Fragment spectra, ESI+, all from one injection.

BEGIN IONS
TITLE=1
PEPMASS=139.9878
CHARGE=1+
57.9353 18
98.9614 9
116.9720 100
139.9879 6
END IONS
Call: Reads as inorganic or metal-containing ion. (p = 0.80). Retention time: 636 s.

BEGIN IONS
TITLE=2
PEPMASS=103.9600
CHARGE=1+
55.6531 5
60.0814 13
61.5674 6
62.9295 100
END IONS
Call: Reads as inorganic or metal-containing ion. A better scan would help confirm this. (p = 0.78). Retention time: 638 s.

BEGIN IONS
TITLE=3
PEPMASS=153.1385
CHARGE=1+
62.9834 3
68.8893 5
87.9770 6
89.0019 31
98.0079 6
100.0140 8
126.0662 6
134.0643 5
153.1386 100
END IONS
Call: Ion formula probably C9H17N2+. A better scan would help confirm this. Retention time: 641 s.

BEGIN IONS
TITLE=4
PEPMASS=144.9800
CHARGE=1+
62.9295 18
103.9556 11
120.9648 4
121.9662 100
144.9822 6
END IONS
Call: Reads as inorganic or metal-containing ion. A better scan would help confirm this. (p = 0.78). Retention time: 645 s.

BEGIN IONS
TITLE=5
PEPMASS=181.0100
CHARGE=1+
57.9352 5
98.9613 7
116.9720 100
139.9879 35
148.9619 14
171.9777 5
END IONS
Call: Reads as inorganic or metal-containing ion. (p = 0.80). Retention time: 645 s.

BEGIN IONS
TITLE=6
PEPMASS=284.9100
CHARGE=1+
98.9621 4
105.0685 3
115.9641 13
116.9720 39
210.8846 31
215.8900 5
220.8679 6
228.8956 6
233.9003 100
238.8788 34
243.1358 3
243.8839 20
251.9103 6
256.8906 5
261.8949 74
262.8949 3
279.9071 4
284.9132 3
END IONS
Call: Reads as inorganic or metal-containing ion. (p = 0.80). Retention time: 647 s.

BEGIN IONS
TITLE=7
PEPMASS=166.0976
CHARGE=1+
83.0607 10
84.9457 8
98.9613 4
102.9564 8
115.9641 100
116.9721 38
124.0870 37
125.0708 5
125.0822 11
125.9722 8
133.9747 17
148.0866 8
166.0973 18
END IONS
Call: Ion formula probably C8H12N3O+. A better scan would help confirm this. Some main peaks are unassigned, so the spectrum may be mixed. Retention time: 656 s.

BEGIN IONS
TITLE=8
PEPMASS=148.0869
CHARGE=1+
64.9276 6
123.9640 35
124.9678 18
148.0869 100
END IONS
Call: Ion formula probably C8H10N3+. A better scan would help confirm this. Retention time: 657 s.

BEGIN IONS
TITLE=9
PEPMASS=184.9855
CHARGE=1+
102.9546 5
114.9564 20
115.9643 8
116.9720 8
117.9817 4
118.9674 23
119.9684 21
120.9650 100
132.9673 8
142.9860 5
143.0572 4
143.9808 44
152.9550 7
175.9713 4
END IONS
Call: Reads as inorganic or metal-containing ion. (p = 0.80). Retention time: 658 s.

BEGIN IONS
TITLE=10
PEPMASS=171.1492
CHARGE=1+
63.0942 6
72.0447 70 C3H6NO+ (loss of C6H13N)
83.0858 13 C6H11+ (loss of C3H8N2O)
87.9777 7
89.0710 92 C3H9N2O+ (loss of C6H10)
116.9720 38
121.9568 7
139.9880 12
161.0885 5
171.1496 100 C9H19N2O+ precursor
END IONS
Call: [M+H]+ of C9H18N2O; best candidate, uncertain: 3-Cyclohexyl-1,1-dimethylurea, CN(C)C(=O)NC1CCCCC1. (p = 0.56). Retention time: 661 s.
Candidates for C9H18N2O [M+H]+, with the chance of each: 3-Cyclohexyl-1,1-dimethylurea, CN(C)C(=O)NC1CCCCC1 (0.56); other (0.44)

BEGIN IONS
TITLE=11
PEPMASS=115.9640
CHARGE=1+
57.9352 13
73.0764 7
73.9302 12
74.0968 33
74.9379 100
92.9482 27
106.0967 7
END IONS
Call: Reads as inorganic or metal-containing ion. (p = 0.80). Retention time: 664 s.

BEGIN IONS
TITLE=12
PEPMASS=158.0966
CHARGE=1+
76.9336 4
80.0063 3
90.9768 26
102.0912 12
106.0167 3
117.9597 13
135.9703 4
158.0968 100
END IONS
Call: Reads as inorganic or metal-containing ion. A better scan would help confirm this. (p = 0.78). Retention time: 665 s.

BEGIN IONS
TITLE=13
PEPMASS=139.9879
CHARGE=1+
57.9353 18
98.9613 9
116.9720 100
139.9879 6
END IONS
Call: Reads as inorganic or metal-containing ion. (p = 0.80). Retention time: 666 s.

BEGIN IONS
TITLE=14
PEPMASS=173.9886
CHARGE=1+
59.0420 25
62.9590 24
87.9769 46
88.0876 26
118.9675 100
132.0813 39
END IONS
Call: Unknown. Retention time: 669 s.

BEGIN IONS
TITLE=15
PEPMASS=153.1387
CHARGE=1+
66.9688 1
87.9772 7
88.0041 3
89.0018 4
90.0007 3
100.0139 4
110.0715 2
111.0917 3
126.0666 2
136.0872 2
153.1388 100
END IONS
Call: The ion is C9H17N2+. A better scan would help confirm this. Retention time: 671 s.

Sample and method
Species: Mus musculus
Mass spectrometer: Q Exactive
Study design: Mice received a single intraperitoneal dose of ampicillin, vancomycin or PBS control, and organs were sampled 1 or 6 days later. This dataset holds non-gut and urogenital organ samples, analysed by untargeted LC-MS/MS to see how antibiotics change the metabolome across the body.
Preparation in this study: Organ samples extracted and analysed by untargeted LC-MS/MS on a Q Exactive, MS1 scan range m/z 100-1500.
This injection: material: trachea; sex: female
Title: ABX 3D Mouse Plates 22-28
